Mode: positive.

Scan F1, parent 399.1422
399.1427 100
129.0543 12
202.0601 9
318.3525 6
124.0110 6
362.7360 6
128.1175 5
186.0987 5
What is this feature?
Best ion formula, uncertain: C22H23O7+. May be an in-source fragment. Eluted at 149 s.

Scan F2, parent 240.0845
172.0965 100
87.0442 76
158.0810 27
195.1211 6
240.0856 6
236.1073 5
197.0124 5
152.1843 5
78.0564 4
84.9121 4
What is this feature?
Small ions: 87.0442 C4H7O2+. Ranked ion formulas (unconfirmed): C9H15NNaO5+ 0.14. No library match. Eluted at 151 s.

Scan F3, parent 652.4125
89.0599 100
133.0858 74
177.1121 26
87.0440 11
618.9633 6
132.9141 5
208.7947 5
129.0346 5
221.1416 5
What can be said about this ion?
[M+NH4]+ of C28H58O15, probably HO-PEG14-OH, OCCOCCOCCOCCOCCOCCOCCOCCOCCOCCOCCOCCOCCOCCO. Likely class: Organooxygen compounds. Eluted at 153 s.
Chance of each structure for C28H58O15 [M+NH4]+: HO-PEG14-OH, OCCOCCOCCOCCOCCOCCOCCOCCOCCOCCOCCOCCOCCOCCO: 0.85; something else: 0.15
Peak formulas, by exact mass: 177.1121: C8H17O4+ (*CCOCCOCCOCCO); 133.0858: C6H13O3+ (*CCOCCOCCO); 89.0599: C4H9O2+ (*CCOCCO); 87.0440: C4H7O2+

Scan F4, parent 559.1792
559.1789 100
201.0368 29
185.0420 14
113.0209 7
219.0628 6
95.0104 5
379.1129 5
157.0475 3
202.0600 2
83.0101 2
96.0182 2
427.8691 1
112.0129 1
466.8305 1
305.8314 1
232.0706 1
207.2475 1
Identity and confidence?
C26H32NaO12+; most likely C26H32O12 as [M+Na]+. No structure assigned. Eluted at 154 s.
Chance of each structure for C26H32O12 [M+Na]+: 1-Hydroxypinoresinol 1-O-glucoside, COc1cc(C2OCC3(OC4OC(CO)C(O)C(O)C4O)C(c4ccc(O)c(OC)c4)OCC23)ccc1O: 0.08; COc1cc(C(=O)C(CO)Oc2ccc(C=CCOC3OC(CO)C(O)C(O)C3O)cc2OC)ccc1O (in silico): 0.08; something else: 0.84
Peak formulas, by exact mass: 559.1789: C26H32NaO12+ precursor; 219.0628: C10H12NaO4+; 201.0368: C6H10NaO6+; 185.0420: C6H10NaO5+; 157.0475: C5H10NaO4+; 113.0209: C3H6NaO3+; 95.0104: C3H4NaO2+; 83.0101: C2H4NaO2+

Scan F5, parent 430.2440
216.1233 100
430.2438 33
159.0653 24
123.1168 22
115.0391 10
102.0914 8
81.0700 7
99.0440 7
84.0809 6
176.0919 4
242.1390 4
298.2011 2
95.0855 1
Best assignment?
[M+H]+ of C21H35NO8, probably COC(=O)CCC(=O)OCCN1C(C)(C)CC(OC(=O)CCC(=O)OC)CC1(C)C. Likely class: Carboxylic acids and derivatives. Eluted at 155 s.
Chance of each structure for C21H35NO8 [M+H]+: COC(=O)CCC(=O)OCCN1C(C)(C)CC(OC(=O)CCC(=O)OC)CC1(C)C: 0.78; something else: 0.22
Peak formulas, by exact mass: 430.2438: C21H36NO8+ precursor; 242.1390: C12H20NO4+; 216.1233: C10H18NO4+; 176.0919: C7H14NO4+; 159.0653: C7H11O4+ (*CCOC(=O)CCC(=O)OC); 123.1168: C9H15+; 115.0391: C5H7O3+ (*C(=O)CCC(=O)OC); 102.0914: C5H12NO+; 99.0440: C5H7O2+; 84.0809: C5H10N+ tetrahydropyridinium (piperidine type); 81.0700: C6H9+

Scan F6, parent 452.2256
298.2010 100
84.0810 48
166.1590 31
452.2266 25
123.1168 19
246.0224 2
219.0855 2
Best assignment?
Tentatively COC(=O)CCC(=O)OCCN1C(C)(C)CC(OC(=O)CCC(=O)OC)CC1(C)C (C21H35NO8, [M+Na]+). Eluted at 155 s.
Chance of each structure for C21H35NO8 [M+Na]+: COC(=O)CCC(=O)OCCN1C(C)(C)CC(OC(=O)CCC(=O)OC)CC1(C)C: 0.52; something else: 0.48
Peak formulas, by exact mass: 452.2266: C21H35NNaO8+ precursor; 298.2010: C16H28NO4+; 166.1590: C11H20N+; 123.1168: C9H15+; 84.0810: C5H10N+

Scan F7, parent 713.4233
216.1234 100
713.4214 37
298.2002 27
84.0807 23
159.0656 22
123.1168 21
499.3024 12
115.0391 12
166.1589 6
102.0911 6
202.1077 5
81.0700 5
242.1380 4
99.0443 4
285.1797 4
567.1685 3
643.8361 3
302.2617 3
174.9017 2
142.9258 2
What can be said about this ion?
Best ion formula, uncertain: C36H61N2O12+. Eluted at 157 s.
Peak formulas, by exact mass: 713.4214: C36H61N2O12+ precursor; 499.3024: C25H43N2O8+; 298.2002: C16H28NO4+; 242.1380: C12H20NO4+; 216.1234: C10H18NO4+; 202.1077: C9H16NO4+; 166.1589: C11H20N+; 159.0656: C7H11O4+; 123.1168: C9H15+; 115.0391: C5H7O3+; 102.0911: C5H12NO+; 84.0807: C5H10N+; 81.0700: C6H9+

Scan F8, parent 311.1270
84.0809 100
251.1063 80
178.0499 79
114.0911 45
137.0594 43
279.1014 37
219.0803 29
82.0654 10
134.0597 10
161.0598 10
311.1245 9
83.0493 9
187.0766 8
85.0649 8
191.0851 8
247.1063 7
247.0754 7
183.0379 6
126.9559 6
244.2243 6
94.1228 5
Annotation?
Neutral losses: CH4O to 279.1014, C2H4O2 to 251.1063. Small ions: 85.0649 C5H9O+, 84.0809 C5H10N+, 83.0493 C5H7O+, 82.0654 C5H8N+. Ranked ion formulas (unconfirmed): C11H23N2O6S+ 0.33. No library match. Eluted at 160 s.

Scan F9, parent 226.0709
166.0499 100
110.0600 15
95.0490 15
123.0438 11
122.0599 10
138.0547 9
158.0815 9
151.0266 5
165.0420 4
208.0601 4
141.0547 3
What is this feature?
Tentatively HDMBOA, COc1ccc2c(c1)OC(O)C(=O)N2OC (C10H11NO5, [M+H]+). Eluted at 163 s.
Chance of each structure for C10H11NO5 [M+H]+: HDMBOA, COc1ccc2c(c1)OC(O)C(=O)N2OC: 0.65; 4-hydroxy-2,7-dimethoxy-1,4-benzoxazin-3-one, COc1ccc2c(c1)OC(OC)C(=O)N2O: 0.04; COC(=O)C(=O)Nc1cc(OC)ccc1O (in silico): 0.03; something else: 0.28
Peak formulas, by exact mass: 166.0499: C8H8NO3+; 138.0547: C7H8NO2+; 123.0438: C7H7O2+; 122.0599: C7H8NO+; 110.0600: C6H8NO+; 95.0490: C6H7O+

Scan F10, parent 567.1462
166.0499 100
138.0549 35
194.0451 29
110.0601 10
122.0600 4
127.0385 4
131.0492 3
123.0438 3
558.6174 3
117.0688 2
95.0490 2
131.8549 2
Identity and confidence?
Small ions: 110.0601 C6H8NO+. Ranked ion formulas (unconfirmed): C24H27N2O14+ 0.41. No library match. Eluted at 163 s.

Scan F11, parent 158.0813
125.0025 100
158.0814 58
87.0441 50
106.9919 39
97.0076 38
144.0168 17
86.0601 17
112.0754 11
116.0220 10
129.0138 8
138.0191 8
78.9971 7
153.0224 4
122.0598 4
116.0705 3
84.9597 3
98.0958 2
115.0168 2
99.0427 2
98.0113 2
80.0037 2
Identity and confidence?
Best ion formula, uncertain: C7H12NO3+. Some main peaks are unassigned, so the spectrum may be mixed. Eluted at 163 s.

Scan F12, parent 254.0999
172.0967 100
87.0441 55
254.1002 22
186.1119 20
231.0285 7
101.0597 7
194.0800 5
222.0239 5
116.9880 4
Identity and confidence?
Tentatively 2-[acetyl(2-acetyloxyethyl)amino]ethyl acetate, CC(=O)OCCN(CCOC(C)=O)C(C)=O (C10H17NO5, [M+Na]+). Likely class: Carboxylic acids and derivatives. Eluted at 164 s.
Chance of each structure for C10H17NO5 [M+Na]+: 2-[acetyl(2-acetyloxyethyl)amino]ethyl acetate, CC(=O)OCCN(CCOC(C)=O)C(C)=O: 0.65; something else: 0.35
Peak formulas, by exact mass: 254.1002: C10H17NNaO5+ precursor; 186.1119: C9H16NO3+; 172.0967: C8H14NO3+; 101.0597: C5H9O2+; 87.0441: C4H7O2+

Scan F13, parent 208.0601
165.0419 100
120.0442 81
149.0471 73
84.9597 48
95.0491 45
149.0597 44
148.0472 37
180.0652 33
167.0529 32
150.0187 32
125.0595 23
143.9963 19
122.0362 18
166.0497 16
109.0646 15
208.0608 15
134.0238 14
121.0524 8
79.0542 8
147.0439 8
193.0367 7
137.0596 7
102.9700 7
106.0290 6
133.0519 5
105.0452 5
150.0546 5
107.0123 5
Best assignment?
Best ion formula, uncertain: C10H10NO4+. A better scan would help confirm this. Eluted at 164 s.
Peak formulas, by exact mass: 208.0608: C10H10NO4+ precursor; 180.0652: C9H10NO3+; 166.0497: C8H8NO3+; 165.0419: C8H7NO3+•; 150.0546: C8H8NO2+; 150.0187: C7H4NO3+; 149.0597: C9H9O2+; 149.0471: C8H7NO2+•; 147.0439: C9H7O2+; 137.0596: C8H9O2+; 134.0238: C7H4NO2+; 125.0595: C7H9O2+; 122.0362: C7H6O2+•; 120.0442: C7H6NO+; 109.0646: C7H9O+; 106.0290: C6H4NO+; 95.0491: C6H7O+; 79.0542: C6H7+

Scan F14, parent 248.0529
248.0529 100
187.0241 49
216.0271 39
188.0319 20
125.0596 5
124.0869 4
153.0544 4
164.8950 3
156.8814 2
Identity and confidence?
Tentatively HDMBOA, COc1ccc2c(c1)OC(O)C(=O)N2OC (C10H11NO5, [M+Na]+). Another ion of the same compound would help confirm this. Eluted at 164 s.
Peak formulas, by exact mass: 248.0529: C10H11NNaO5+ precursor; 216.0271: C9H7NNaO4+; 188.0319: C8H7NNaO3+; 187.0241: C8H6NNaO3+•; 153.0544: C8H9O3+; 125.0596: C7H9O2+

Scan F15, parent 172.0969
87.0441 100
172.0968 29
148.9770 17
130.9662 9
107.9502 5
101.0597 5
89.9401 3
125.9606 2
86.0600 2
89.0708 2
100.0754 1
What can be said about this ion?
Best ion formula, uncertain: C8H14NO3+. A better scan would help confirm this. Eluted at 168 s.
Peak formulas, by exact mass: 172.0968: C8H14NO3+ precursor; 101.0597: C5H9O2+; 87.0441: C4H7O2+

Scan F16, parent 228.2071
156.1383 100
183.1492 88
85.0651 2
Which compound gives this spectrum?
Best ion formula, uncertain: C12H26N3O+. Eluted at 171 s.
Peak formulas, by exact mass: 183.1492: C10H19N2O+; 156.1383: C9H18NO+

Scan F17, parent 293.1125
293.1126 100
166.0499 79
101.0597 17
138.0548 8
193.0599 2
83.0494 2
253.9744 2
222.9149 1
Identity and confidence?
Ranked ion formulas (unconfirmed): C14H17N2O5+ 0.61. Top candidate: [M+H]+ of C14H16N2O5. Assuming C14H17N2O5+: main product ions: 166.0499 C8H8NO3+, 138.0548 C7H8NO2+, 101.0597 C5H9O2+. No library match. Eluted at 171 s.

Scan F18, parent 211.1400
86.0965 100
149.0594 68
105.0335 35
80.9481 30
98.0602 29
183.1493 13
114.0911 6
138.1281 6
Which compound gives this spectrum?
Small ions: 138.1281 C9H16N+, 86.0965 C5H12N+. No confident formula. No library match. Eluted at 174 s.

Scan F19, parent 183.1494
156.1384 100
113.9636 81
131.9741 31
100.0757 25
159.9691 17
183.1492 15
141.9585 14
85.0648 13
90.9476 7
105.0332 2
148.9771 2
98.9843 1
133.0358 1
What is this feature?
The ion is C10H19N2O+. A better scan would help confirm this. Eluted at 176 s.

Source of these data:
Source: Zea mays, Bacillus subtilis
Mass spectrometer: Q-Exactive
Study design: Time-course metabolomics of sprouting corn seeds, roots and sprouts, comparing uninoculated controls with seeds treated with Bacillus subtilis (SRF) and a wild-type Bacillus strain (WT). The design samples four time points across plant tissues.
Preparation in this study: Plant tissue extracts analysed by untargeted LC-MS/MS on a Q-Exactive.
Sample metadata: material: root; time: time point T4
Data set: Corn Time Laps II
Accession: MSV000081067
